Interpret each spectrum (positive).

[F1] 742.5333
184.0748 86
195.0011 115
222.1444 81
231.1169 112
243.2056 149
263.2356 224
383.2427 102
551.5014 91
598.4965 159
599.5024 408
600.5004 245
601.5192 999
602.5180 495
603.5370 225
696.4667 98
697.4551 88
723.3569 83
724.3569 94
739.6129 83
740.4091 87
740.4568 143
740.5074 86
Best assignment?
Best ion formula, uncertain: C41H77NO8P+. This scan alone may not settle the call. Confidence 0.78. Retention time: 8.4 min.

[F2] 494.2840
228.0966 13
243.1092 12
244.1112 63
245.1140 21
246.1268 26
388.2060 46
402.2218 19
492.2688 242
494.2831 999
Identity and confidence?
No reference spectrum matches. Ranked ion formulas (unconfirmed): C21H46NNaO8P+ (score 0.20, explains 97%). Retention time: 8.6 min.

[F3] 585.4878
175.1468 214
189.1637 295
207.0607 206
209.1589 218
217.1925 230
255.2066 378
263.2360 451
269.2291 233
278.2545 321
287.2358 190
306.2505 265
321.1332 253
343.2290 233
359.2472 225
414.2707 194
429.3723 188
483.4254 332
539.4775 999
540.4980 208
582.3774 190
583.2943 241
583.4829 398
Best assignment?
Fragments: 429.3723 C29H49O2+, 287.2358 C20H31O+, 263.2360 C18H31O+, 189.1637 C14H21+. Best ion formula, uncertain: C38H65O4+. Some main peaks are unassigned, so the spectrum may be mixed. Retention time: 9.8 min.

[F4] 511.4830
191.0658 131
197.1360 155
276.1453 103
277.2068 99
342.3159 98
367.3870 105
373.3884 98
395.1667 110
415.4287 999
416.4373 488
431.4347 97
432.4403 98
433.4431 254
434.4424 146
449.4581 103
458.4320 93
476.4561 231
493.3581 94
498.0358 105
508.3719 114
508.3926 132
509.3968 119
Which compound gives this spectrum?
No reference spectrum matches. Ranked ion formulas (unconfirmed): C31H63N2O3+ (score 0.13, explains 33%). Retention time: 10.0 min.

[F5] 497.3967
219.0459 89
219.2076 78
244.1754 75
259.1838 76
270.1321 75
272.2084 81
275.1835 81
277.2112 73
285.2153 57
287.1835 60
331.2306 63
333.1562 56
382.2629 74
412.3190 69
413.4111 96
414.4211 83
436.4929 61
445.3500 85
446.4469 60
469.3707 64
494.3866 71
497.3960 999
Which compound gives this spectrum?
Best ion formula, uncertain: C31H54NaO3+. This ion alone may not settle the call. Retention time: 10.4 min.

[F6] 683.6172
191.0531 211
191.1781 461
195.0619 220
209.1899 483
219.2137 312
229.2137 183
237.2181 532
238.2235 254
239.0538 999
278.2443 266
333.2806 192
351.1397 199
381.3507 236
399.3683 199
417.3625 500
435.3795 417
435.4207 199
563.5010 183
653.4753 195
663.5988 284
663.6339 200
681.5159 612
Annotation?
Best ion formula, uncertain: C42H83O6+. Some main peaks are unassigned, so the spectrum may be mixed. Retention time: 11.1 min.

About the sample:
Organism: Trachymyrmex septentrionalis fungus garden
Acquired on: maXis
Method: C18 reversed phase, ESI, maXis Q-TOF
Extract: dichloromethane/methanol
Material: fungus garden
Data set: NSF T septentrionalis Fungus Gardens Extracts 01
